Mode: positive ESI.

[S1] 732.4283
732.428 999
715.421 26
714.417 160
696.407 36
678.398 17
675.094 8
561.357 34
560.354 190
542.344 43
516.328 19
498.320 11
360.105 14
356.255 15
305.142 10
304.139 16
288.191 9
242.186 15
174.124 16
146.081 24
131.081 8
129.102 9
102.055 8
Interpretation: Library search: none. Candidate ion formulas, none certain: C35H62N3O13+ (score 0.16, explains 95%). Mass differences fit H2O to 714.417, 2 H2O to 696.407. Fragments with one fitting formula: 146.081 C6H12NO3+. tR 139 s.

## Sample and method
Organism or sample type: Streptomyces sp.
Mass spectrometer: Q Exactive
Run details: time: 14 days; material: culture extract; method: C18 reversed phase, positive mode DDA, Q Exactive; medium: ISP-2 agar; extract: methanol
Data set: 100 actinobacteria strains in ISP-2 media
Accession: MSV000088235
